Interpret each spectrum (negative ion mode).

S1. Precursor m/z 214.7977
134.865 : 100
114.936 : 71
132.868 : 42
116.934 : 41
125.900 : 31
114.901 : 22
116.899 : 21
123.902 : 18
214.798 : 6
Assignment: Likely inorganic or metal-containing ion. Confidence 0.80. The spectrum may be mixed. Eluted at 9.0 min. CE 77.

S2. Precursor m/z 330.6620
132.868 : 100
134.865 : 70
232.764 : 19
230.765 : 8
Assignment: Likely inorganic or metal-containing ion. Confidence 0.80. Eluted at 9.0 min. CE 77.

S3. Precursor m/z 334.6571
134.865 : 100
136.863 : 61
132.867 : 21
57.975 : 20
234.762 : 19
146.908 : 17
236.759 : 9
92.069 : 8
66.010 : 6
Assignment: Likely inorganic or metal-containing ion. Confidence 0.80. Eluted at 9.0 min. CE 77.

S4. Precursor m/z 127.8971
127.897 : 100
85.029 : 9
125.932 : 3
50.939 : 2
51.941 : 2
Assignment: Likely inorganic or metal-containing ion. Confidence 0.65. Eluted at 9.0 min. CE 77.

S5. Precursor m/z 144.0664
99.926 : 100
101.061 : 90 <C5H9O2- (HNCO lost)>
102.056 : 51 <C4H8NO2- (C2H2O lost)>
100.077 : 42 <C5H10NO- (CO2 lost)>
61.988 : 39
58.030 : 19 <C2H4NO- (C4H6O2 lost)>
100.926 : 16
144.066 : 13 <C6H10NO3- precursor>
56.995 : 11
126.056 : 8 <C6H8NO2- (H2O lost)>
72.009 : 7 <C2H2NO2- (C4H8O lost)>
100.004 : 5 <C3H2NO3- (C3H8 lost)>
83.050 : 4 <C5H7O- (CH3NO2 lost)>
Assignment: The ion is C6H10NO3-. Confidence 0.99. Eluted at 9.0 min. CE 77.

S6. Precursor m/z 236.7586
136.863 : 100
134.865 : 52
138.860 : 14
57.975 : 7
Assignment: Likely inorganic or metal-containing ion. Confidence 0.80. Eluted at 9.0 min. CE 77.

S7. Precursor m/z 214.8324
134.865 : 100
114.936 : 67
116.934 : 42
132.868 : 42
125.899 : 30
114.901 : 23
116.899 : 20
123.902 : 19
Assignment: Likely inorganic or metal-containing ion. Confidence 0.80. Eluted at 9.0 min. CE 77.

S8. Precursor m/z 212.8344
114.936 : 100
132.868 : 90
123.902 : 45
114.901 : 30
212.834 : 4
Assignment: Likely inorganic or metal-containing ion. Confidence 0.80. Eluted at 9.0 min. CE 77.

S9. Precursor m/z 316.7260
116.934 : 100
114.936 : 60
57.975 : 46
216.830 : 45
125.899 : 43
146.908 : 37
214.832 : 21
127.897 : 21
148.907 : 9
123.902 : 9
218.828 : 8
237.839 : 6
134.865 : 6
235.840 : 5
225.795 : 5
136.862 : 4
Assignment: Likely inorganic or metal-containing ion. Confidence 0.80. Eluted at 9.0 min. CE 77.

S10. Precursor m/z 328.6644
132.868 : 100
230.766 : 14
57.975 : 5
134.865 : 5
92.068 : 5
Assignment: Likely inorganic or metal-containing ion. Confidence 0.80. Eluted at 9.0 min. CE 77.

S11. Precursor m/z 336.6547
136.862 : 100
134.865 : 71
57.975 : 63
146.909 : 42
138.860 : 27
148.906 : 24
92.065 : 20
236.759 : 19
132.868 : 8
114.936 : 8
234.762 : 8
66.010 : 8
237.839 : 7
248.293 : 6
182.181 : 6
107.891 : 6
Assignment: Likely inorganic or metal-containing ion. Confidence 0.80. Eluted at 9.0 min. CE 77.

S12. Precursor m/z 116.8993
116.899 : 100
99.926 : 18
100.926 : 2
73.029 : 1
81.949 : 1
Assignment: Likely inorganic or metal-containing ion. Confidence 0.80. Eluted at 9.1 min. CE 77.

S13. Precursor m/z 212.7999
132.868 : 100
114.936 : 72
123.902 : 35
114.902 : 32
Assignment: Likely inorganic or metal-containing ion. Confidence 0.80. The spectrum may be mixed. Eluted at 9.1 min. CE 77.

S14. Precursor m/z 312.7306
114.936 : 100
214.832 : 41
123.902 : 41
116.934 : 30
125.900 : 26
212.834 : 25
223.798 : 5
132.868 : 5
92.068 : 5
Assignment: Likely inorganic or metal-containing ion. Confidence 0.80. Eluted at 9.1 min. CE 77.

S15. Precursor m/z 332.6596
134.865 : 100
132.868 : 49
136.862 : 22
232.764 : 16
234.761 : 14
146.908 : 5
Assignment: Likely inorganic or metal-containing ion. Confidence 0.80. Eluted at 9.1 min. CE 77.

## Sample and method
MS platform: Thermo Q Exactive Orbitrap
Study design: Ovarian cancer cell lines OVCAR-5 and CaOV3 and their carboplatin-resistant derivatives were compared by untargeted metabolomics to find features of chemoresistance. Media-only controls, extraction blanks and pooled QCs were also run.
Sample metadata: method: MS/MS negative mode; run type: pooled QC; chromatography: HILIC; SeQuant ZIC-pHILIC (150 x 4.2 mm, 5 um); material: Cultured cells
Dataset: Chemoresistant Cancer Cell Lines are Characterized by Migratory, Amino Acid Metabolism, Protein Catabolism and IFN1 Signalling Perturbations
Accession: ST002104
